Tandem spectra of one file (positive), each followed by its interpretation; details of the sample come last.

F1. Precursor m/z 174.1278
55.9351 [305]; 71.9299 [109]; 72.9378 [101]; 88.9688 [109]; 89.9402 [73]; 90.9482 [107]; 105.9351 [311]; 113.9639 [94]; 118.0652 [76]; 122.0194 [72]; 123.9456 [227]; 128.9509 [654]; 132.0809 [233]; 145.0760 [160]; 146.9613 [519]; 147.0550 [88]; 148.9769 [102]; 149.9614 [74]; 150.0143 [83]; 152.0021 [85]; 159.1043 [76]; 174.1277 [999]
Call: Ion formula probably C12H16N+. Some main peaks are unassigned, so the spectrum may be mixed. Retention 4.0 min.

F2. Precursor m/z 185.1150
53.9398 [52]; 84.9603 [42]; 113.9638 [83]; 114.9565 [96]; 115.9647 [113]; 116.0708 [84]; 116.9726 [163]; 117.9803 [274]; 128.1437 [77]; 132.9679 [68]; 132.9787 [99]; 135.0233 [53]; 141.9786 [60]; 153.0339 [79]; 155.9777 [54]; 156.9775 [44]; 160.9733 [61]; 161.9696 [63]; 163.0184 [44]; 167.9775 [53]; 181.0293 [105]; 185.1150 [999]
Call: Reads as inorganic or metal-containing ion. This scan alone may not settle the call. (p = 0.78). Retention 3.8 min.

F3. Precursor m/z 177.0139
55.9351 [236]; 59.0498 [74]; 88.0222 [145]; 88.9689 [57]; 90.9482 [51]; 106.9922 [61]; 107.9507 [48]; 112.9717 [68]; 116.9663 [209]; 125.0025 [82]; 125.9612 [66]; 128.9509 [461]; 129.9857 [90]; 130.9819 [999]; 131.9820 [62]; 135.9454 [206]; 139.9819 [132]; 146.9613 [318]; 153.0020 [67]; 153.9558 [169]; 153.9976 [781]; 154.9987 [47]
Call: Reads as inorganic or metal-containing ion. (p = 0.80). Retention 3.7 min.

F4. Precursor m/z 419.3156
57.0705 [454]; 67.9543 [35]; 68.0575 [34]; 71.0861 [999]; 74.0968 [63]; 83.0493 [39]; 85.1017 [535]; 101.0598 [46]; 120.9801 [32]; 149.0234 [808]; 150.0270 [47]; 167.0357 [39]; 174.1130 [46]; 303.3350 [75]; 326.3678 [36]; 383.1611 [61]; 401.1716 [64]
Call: Likely formula C26H42O4 ([M+H]+, ion C26H43O4+). Class: Benzene and substituted derivatives. (p = 0.97). Retention 3.7 min.
Ranked candidates for C26H42O4 [M+H]+: Diisononyl phthalate, CC(C)CCCCCCOC(=O)c1ccccc1C(=O)OCCCCCCC(C)C, p=0.30; Bis(3,5,5-trimethylhexyl) phthalate, CC(CCOC(=O)c1ccccc1C(=O)OCCC(C)CC(C)(C)C)CC(C)(C)C, p=0.05; bis(2,4-dimethylheptyl) benzene-1,2-dicarboxylate, CCCC(C)CC(C)COC(=O)c1ccccc1C(=O)OCC(C)CC(C)CCC, p=0.03; other, p=0.62
Peaks: 57.0705 C4H9+; 71.0861 C5H11+; 85.1017 C6H13+; 101.0598 C5H9O2+; 149.0234 C8H5O3+

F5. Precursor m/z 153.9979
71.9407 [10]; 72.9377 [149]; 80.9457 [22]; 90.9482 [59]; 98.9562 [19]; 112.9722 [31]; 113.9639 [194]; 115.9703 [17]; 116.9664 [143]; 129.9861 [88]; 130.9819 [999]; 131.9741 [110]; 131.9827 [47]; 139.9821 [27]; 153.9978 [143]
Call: Reads as inorganic or metal-containing ion. (p = 0.80). Retention 4.0 min.

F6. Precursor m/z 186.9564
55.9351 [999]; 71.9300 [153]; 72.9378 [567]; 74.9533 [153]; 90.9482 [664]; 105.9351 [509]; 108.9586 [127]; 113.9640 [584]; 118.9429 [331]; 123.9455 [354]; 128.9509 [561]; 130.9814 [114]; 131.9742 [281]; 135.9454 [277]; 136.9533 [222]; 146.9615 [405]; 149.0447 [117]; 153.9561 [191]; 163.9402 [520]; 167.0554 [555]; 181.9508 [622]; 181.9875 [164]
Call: Reads as inorganic or metal-containing ion. (p = 0.80). Retention 3.8 min.

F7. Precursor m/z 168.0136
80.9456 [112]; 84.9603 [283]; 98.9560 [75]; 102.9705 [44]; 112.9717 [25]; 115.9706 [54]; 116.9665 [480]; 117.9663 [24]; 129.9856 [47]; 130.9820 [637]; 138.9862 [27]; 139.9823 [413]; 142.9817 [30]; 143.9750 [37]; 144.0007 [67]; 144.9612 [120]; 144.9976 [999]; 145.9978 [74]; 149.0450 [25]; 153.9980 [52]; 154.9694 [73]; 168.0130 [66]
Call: Reads as inorganic or metal-containing ion. (p = 0.80). Retention 3.8 min.

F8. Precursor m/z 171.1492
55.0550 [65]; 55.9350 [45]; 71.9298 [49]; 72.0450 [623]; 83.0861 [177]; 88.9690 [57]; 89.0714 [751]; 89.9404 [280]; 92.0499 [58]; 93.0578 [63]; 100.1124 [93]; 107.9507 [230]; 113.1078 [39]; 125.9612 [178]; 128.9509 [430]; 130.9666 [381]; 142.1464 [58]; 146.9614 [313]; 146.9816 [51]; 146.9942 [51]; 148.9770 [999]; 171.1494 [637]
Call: Ion formula probably C9H19N2O+. Retention 3.9 min.

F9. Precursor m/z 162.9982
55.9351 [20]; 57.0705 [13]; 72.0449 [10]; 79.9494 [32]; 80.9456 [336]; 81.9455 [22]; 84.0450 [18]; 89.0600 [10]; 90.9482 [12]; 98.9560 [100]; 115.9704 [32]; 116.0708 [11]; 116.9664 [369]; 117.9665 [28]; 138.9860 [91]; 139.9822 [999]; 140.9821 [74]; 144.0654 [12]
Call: Reads as inorganic or metal-containing ion. (p = 0.80). Retention 3.8 min.

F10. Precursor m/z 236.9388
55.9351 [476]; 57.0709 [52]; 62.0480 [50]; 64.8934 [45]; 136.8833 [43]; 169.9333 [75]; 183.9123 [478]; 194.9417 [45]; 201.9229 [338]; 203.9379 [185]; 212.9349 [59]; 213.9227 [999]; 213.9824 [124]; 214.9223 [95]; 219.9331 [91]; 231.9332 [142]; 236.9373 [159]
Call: Reads as inorganic or metal-containing ion. (p = 0.80). Retention 3.7 min.

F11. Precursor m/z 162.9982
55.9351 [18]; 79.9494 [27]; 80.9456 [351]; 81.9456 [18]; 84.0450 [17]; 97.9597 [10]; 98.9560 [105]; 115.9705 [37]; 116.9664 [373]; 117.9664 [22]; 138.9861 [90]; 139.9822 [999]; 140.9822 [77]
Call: Reads as inorganic or metal-containing ion. (p = 0.80). Retention 3.7 min.

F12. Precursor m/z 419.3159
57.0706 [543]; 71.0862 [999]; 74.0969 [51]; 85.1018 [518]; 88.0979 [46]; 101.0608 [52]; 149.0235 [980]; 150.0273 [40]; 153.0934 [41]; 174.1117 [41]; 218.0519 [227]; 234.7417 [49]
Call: Likely formula C26H42O4 ([M+H]+, ion C26H43O4+). Class: Benzene and substituted derivatives. (p = 0.97). Retention 3.8 min.
Ranked candidates for C26H42O4 [M+H]+: Diisononyl phthalate, CC(C)CCCCCCOC(=O)c1ccccc1C(=O)OCCCCCCC(C)C, p=0.30; Bis(3,5,5-trimethylhexyl) phthalate, CC(CCOC(=O)c1ccccc1C(=O)OCCC(C)CC(C)(C)C)CC(C)(C)C, p=0.05; bis(2,4-dimethylheptyl) benzene-1,2-dicarboxylate, CCCC(C)CC(C)COC(=O)c1ccccc1C(=O)OCC(C)CC(C)CCC, p=0.03; other, p=0.62
Peaks: 57.0706 C4H9+; 71.0862 C5H11+; 85.1018 C6H13+; 101.0608 C5H9O2+; 149.0235 C8H5O3+

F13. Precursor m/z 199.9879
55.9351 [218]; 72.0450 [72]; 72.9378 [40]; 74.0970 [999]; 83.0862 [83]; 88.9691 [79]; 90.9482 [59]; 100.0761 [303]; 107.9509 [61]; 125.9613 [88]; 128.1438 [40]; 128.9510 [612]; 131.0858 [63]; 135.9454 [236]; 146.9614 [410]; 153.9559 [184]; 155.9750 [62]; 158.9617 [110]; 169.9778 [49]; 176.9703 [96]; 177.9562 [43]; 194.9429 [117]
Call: Reads as inorganic or metal-containing ion. (p = 0.80). Retention 3.9 min.

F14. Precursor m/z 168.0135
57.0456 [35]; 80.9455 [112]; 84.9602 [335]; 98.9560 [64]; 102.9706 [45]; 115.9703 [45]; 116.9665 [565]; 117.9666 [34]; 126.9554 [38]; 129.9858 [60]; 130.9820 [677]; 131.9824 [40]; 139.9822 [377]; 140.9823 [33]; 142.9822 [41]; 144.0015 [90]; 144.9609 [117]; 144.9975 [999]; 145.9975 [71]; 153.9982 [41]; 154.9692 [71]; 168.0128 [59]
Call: Reads as inorganic or metal-containing ion. (p = 0.80). Retention 4.0 min.

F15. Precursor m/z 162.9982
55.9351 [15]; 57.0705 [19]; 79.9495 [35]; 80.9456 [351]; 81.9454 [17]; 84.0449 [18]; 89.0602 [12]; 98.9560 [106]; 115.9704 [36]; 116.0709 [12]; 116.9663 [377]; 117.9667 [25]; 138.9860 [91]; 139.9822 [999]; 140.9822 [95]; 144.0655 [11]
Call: Reads as inorganic or metal-containing ion. (p = 0.80). Retention 3.9 min.

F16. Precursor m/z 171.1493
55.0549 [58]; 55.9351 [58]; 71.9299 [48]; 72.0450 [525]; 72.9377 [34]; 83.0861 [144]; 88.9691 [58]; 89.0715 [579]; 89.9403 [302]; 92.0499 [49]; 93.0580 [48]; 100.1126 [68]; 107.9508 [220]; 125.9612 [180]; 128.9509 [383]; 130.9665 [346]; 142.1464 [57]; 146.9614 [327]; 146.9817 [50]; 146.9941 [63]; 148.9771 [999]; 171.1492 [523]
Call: Ion formula probably C9H19N2O+. Some main peaks are unassigned, so the spectrum may be mixed. Retention 3.7 min.

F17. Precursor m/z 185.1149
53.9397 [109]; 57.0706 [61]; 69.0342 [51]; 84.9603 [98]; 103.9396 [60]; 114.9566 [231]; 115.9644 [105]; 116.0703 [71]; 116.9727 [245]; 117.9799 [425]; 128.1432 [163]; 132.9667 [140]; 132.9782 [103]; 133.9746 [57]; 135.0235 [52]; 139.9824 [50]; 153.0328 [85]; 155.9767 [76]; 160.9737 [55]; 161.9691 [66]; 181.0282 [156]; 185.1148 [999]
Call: Reads as inorganic or metal-containing ion. This scan alone may not settle the call. (p = 0.78). Retention 3.9 min.

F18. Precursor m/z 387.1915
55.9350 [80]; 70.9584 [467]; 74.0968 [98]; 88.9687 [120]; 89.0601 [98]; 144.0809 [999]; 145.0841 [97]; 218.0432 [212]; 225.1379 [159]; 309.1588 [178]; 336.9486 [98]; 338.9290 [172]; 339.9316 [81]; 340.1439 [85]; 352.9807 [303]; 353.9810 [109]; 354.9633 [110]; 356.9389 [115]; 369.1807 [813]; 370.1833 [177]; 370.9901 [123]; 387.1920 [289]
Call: Likely formula C21H26N2O5 ([M+H]+, ion C21H27N2O5+). Retention 3.9 min.

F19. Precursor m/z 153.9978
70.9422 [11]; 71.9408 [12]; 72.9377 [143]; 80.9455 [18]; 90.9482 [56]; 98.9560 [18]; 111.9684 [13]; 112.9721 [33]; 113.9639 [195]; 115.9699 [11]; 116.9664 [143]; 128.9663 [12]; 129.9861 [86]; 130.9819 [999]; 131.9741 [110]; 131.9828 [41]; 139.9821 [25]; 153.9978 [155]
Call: Reads as inorganic or metal-containing ion. (p = 0.80). Retention 3.9 min.

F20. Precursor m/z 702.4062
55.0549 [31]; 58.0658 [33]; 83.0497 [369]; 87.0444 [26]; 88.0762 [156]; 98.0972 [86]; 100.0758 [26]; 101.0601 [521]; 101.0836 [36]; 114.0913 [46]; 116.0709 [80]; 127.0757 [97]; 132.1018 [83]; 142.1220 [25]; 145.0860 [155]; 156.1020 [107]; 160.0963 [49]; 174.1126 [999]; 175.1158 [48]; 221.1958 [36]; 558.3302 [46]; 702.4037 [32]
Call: [M+H]+ of C35H59NO13, probably Turimycin, COC1C(O)CC(=O)OC(C)CC=CC=CC(O)C(C)CC(CC=O)C1OC1OC(C)C(OC2CC(C)(O)C(O)C(C)O2)C(N(C)C)C1O. (p = 0.78). Retention 3.7 min.
Ranked candidates for C35H59NO13 [M+H]+: Turimycin, COC1C(O)CC(=O)OC(C)CC=CC=CC(O)C(C)CC(CC=O)C1OC1OC(C)C(OC2CC(C)(O)C(O)C(C)O2)C(N(C)C)C1O, p=0.78; other, p=0.22
Peaks: 83.0497 C5H7O+; 88.0762 C4H10NO+; 98.0972 C6H12N+; 101.0601 C5H9O2+; 114.0913 C6H12NO+; 116.0709 C5H10NO2+; 127.0757 C7H11O2+; 132.1018 C6H14NO2+; 145.0860 C7H13O3+ (*C1CC(C)(O)C(O)C(C)O1); 156.1020 C8H14NO2+; 160.0963 C7H14NO3+; 174.1126 C8H16NO3+; 702.4037 precursor

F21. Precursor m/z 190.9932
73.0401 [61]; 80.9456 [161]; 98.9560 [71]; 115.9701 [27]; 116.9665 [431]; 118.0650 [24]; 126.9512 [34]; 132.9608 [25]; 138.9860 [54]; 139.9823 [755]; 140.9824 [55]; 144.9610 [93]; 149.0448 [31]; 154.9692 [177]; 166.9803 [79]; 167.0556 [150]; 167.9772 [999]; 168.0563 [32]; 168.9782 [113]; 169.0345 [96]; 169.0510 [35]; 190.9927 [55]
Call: Reads as inorganic or metal-containing ion. (p = 0.80). Retention 3.8 min.

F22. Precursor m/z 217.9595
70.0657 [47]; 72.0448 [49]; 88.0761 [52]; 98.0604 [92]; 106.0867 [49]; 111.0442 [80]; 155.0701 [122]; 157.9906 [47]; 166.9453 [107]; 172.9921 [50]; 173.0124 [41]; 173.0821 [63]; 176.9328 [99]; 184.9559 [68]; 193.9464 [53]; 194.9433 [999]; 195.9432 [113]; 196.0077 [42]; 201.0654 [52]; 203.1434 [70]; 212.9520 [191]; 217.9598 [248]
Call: Reads as inorganic or metal-containing ion. This scan alone may not settle the call. (p = 0.78). Retention 4.0 min.

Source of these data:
Instrument: Q Exactive HF
Study design: A commercial natural products pool at 5 ug/mL was analysed by LC-MS/MS with data-dependent acquisition. Individual DDA parameters (AGC target, collision energy, Top N, exclusion, isolation window, resolution, microscans) were varied to find the best settings.
Preparation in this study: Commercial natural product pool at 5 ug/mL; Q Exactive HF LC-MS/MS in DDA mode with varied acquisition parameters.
Material: commercial natural products pool
Dose: 5 ug/mL
Method: DDA, isolation window setting 3
Study: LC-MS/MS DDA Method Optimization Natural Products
